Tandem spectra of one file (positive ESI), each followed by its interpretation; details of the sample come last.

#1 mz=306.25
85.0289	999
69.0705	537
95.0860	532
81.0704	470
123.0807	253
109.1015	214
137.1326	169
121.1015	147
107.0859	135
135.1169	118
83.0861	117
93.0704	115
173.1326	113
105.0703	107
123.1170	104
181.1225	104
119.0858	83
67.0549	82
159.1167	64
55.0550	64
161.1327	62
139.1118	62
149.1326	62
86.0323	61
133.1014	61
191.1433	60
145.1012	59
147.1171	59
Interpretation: Fragments with one fitting formula: 139.1118 C9H15O+, 137.1326 C10H17+, 123.1170 C9H15+, 109.1015 C8H13+, 105.0703 C8H9+, 95.0860 C7H11+, 93.0704 C7H9+, 85.0289 C4H5O2+, 83.0861 C6H11+, 81.0704 C6H9+, 69.0705 C5H9+, 67.0549 C5H7+, 55.0550 C4H7+. It comes off at 7.8 min.

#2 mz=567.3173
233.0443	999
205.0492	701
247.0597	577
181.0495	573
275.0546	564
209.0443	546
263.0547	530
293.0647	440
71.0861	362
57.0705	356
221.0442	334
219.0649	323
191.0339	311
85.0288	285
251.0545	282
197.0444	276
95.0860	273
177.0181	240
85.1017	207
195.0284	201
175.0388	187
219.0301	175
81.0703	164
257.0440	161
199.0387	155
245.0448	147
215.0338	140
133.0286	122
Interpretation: Fragments with one fitting formula: 95.0860 C7H11+, 85.1017 C6H13+, 85.0288 C4H5O2+, 81.0703 C6H9+, 71.0861 C5H11+, 57.0705 C4H9+. It comes off at 7.2 min.

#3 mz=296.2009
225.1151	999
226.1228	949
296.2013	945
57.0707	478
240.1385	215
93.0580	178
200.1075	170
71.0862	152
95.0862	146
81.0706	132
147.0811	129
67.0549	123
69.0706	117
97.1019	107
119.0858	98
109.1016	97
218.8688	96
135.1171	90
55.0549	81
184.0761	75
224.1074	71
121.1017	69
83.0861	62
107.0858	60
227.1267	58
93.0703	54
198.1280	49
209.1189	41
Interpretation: Fragments with one fitting formula: 135.1171 C10H15+, 121.1017 C9H13+, 119.0858 C9H11+, 109.1016 C8H13+, 107.0858 C8H11+, 97.1019 C7H13+, 95.0862 C7H11+, 93.0703 C7H9+, 83.0861 C6H11+, 81.0706 C6H9+, 71.0862 C5H11+, 69.0706 C5H9+, 67.0549 C5H7+, 55.0549 C4H7+. It comes off at 7.5 min.

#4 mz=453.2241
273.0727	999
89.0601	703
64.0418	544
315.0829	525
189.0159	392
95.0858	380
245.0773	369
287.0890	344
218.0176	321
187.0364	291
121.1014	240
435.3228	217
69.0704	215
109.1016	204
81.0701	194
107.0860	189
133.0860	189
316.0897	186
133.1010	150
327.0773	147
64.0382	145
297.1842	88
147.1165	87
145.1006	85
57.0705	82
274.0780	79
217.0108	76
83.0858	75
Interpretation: Fragments with one fitting formula: 147.1165 C11H15+, 133.1010 C10H13+, 133.0860 C6H13O3+, 121.1014 C9H13+, 109.1016 C8H13+, 107.0860 C8H11+, 95.0858 C7H11+, 89.0601 C4H9O2+, 83.0858 C6H11+, 81.0701 C6H9+, 69.0704 C5H9+, 57.0705 C4H9+. Possible markers: 133.0860 (polyethylene glycol unit), 89.0601 (polyethylene glycol unit). It comes off at 7.7 min.

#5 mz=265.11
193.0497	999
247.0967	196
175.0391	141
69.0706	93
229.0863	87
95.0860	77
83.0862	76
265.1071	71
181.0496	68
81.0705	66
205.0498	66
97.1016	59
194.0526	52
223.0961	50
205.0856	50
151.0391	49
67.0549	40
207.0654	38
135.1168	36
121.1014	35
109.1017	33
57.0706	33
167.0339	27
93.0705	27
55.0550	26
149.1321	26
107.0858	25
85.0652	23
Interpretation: Reads as metal adduct ion. (p = 0.53). It comes off at 7.2 min.

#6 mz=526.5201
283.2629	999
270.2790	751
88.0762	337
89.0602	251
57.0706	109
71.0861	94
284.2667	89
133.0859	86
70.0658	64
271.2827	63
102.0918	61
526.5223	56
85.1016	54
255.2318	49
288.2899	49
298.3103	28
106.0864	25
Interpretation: Fragments with one fitting formula: 133.0859 C6H13O3+, 102.0918 C5H12NO+, 89.0602 C4H9O2+, 88.0762 C4H10NO+, 85.1016 C6H13+, 71.0861 C5H11+, 70.0658 C4H8N+, 57.0706 C4H9+. Possible markers: 89.0602 (polyethylene glycol unit). It comes off at 7.6 min.

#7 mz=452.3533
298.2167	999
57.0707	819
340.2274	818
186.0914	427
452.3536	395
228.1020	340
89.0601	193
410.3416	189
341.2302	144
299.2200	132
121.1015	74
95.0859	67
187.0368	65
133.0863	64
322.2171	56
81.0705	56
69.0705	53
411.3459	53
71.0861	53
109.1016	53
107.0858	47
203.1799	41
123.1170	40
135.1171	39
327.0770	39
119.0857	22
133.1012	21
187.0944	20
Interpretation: Fragments with one fitting formula: 133.0863 C6H13O3+, 121.1015 C9H13+, 109.1016 C8H13+, 95.0859 C7H11+, 89.0601 C4H9O2+, 81.0705 C6H9+, 71.0861 C5H11+, 69.0705 C5H9+. Possible markers: 89.0601 (polyethylene glycol unit). It comes off at 7.9 min.

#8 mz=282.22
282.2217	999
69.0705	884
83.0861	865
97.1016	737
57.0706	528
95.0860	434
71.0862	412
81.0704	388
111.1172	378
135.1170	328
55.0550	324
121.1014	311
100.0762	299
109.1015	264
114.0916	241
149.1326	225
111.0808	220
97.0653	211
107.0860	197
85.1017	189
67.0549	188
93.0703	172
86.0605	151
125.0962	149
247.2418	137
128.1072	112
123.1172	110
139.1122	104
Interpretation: Fragments with one fitting formula: 149.1326 C11H17+, 139.1122 C9H15O+, 135.1170 C10H15+, 123.1172 C9H15+, 121.1014 C9H13+, 111.1172 C8H15+, 109.1015 C8H13+, 107.0860 C8H11+, 100.0762 C5H10NO+, 97.1016 C7H13+, 97.0653 C6H9O+, 95.0860 C7H11+, 93.0703 C7H9+, 86.0605 C4H8NO+, 85.1017 C6H13+, 83.0861 C6H11+, 81.0704 C6H9+, 71.0862 C5H11+, 69.0705 C5H9+, 67.0549 C5H7+. It comes off at 7.5 min.

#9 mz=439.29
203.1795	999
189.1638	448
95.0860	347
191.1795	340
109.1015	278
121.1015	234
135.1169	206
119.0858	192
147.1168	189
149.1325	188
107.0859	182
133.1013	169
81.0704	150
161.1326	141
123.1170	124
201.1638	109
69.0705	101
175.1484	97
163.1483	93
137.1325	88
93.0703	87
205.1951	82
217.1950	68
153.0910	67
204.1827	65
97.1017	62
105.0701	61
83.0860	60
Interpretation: Fragments with one fitting formula: 163.1483 C12H19+, 161.1326 C12H17+, 149.1325 C11H17+, 147.1168 C11H15+, 137.1325 C10H17+, 135.1169 C10H15+, 133.1013 C10H13+, 123.1170 C9H15+, 121.1015 C9H13+, 119.0858 C9H11+, 109.1015 C8H13+, 107.0859 C8H11+, 105.0701 C8H9+, 97.1017 C7H13+, 95.0860 C7H11+, 93.0703 C7H9+, 83.0860 C6H11+, 81.0704 C6H9+, 69.0705 C5H9+. It comes off at 7.2 min.

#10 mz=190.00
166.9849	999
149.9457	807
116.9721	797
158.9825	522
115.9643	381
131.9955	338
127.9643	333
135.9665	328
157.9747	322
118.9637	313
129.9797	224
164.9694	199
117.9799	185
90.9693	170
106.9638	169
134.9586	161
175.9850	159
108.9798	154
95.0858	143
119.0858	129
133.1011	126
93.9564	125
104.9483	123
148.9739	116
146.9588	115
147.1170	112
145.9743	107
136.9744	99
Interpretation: Reads as inorganic or metal-containing ion. (p = 0.80). It comes off at 7.4 min.

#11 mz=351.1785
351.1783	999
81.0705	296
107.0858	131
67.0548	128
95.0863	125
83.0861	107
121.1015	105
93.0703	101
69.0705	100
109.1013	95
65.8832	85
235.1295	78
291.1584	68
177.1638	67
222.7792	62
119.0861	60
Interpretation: Fragments with one fitting formula: 121.1015 C9H13+, 119.0861 C9H11+, 109.1013 C8H13+, 107.0858 C8H11+, 93.0703 C7H9+, 83.0861 C6H11+, 81.0705 C6H9+, 69.0705 C5H9+, 67.0548 C5H7+. It comes off at 7.5 min.

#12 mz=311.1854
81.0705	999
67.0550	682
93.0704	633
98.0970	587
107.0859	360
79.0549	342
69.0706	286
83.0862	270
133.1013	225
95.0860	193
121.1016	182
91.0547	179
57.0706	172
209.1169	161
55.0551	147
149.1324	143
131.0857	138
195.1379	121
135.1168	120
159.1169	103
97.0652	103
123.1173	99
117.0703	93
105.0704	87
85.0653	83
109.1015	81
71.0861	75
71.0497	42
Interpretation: Fragments with one fitting formula: 159.1169 C12H15+, 149.1324 C11H17+, 135.1168 C10H15+, 133.1013 C10H13+, 131.0857 C10H11+, 123.1173 C9H15+, 121.1016 C9H13+, 117.0703 C9H9+, 109.1015 C8H13+, 107.0859 C8H11+, 105.0704 C8H9+, 98.0970 C6H12N+, 97.0652 C6H9O+, 95.0860 C7H11+, 93.0704 C7H9+, 91.0547 C7H7+, 85.0653 C5H9O+, 83.0862 C6H11+, 81.0705 C6H9+, 79.0549 C6H7+, 71.0861 C5H11+, 69.0706 C5H9+, 67.0550 C5H7+, 57.0706 C4H9+. Possible markers: 91.0547 (benzyl or tropylium). It comes off at 7.5 min.

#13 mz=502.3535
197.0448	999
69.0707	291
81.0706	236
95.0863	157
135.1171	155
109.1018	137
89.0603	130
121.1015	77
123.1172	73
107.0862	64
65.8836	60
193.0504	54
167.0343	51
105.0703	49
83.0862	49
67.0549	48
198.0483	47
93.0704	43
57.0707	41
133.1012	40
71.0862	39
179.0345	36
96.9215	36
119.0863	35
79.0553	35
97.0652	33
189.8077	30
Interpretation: Fragments with one fitting formula: 135.1171 C10H15+, 123.1172 C9H15+, 121.1015 C9H13+, 109.1018 C8H13+, 107.0862 C8H11+, 95.0863 C7H11+, 89.0603 C4H9O2+, 81.0706 C6H9+. It comes off at 7.6 min.

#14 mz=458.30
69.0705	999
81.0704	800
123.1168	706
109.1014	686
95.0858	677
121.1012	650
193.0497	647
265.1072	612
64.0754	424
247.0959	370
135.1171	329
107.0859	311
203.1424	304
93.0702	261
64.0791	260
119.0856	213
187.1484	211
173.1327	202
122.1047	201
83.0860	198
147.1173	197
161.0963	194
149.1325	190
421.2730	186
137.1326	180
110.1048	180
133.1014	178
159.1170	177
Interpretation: Tentative composition C28H41O5+. What was isolated is the M+1 isotope of that ion. (p = 0.69). It comes off at 7.2 min.

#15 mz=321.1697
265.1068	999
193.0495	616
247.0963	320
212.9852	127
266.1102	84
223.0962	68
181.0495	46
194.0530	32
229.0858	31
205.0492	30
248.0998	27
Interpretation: No confident match or formula. It comes off at 7.2 min.

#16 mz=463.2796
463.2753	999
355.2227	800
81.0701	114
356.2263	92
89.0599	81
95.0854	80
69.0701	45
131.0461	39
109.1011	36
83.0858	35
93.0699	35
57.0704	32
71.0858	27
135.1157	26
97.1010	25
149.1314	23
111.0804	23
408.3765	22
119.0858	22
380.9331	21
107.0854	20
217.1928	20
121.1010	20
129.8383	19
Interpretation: Fragments with one fitting formula: 95.0854 C7H11+, 89.0599 C4H9O2+, 81.0701 C6H9+, 69.0701 C5H9+. It comes off at 7.7 min.

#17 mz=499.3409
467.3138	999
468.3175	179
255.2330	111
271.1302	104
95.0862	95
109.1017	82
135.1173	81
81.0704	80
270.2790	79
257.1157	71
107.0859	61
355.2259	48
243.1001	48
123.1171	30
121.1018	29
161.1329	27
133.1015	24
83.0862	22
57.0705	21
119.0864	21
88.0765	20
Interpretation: Fragments with one fitting formula: 135.1173 C10H15+, 109.1017 C8H13+, 107.0859 C8H11+, 95.0862 C7H11+, 81.0704 C6H9+. It comes off at 7.3 min.

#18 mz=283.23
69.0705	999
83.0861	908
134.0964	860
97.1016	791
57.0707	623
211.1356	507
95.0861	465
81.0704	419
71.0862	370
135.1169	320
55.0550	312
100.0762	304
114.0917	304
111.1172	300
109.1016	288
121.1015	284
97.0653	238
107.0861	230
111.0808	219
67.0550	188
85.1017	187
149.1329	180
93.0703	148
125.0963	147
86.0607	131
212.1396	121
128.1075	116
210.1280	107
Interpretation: Fragments with one fitting formula: 83.0861 C6H11+, 81.0704 C6H9+, 71.0862 C5H11+, 69.0705 C5H9+, 67.0550 C5H7+. It comes off at 7.5 min.

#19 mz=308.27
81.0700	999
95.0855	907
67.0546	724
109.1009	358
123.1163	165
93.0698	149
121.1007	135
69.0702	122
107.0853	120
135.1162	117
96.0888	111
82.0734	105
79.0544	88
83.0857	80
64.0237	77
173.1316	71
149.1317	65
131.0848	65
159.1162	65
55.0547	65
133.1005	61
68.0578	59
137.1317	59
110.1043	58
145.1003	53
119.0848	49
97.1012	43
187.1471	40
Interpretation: Fragments with one fitting formula: 109.1009 C8H13+, 107.0853 C8H11+, 95.0855 C7H11+, 93.0698 C7H9+, 83.0857 C6H11+, 81.0700 C6H9+, 79.0544 C6H7+, 69.0702 C5H9+, 67.0546 C5H7+, 55.0547 C4H7+. It comes off at 7.7 min.

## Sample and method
Species: Euphorbiaceae
Acquired on: Q-Exactive Plus
Preparation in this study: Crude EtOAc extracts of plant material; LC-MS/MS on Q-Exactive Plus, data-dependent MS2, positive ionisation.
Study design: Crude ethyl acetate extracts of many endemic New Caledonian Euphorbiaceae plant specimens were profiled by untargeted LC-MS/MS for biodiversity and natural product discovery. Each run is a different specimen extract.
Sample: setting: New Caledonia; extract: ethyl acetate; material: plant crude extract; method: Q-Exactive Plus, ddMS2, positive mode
Project: New Caledonian Euphorbiaceae part2
Repository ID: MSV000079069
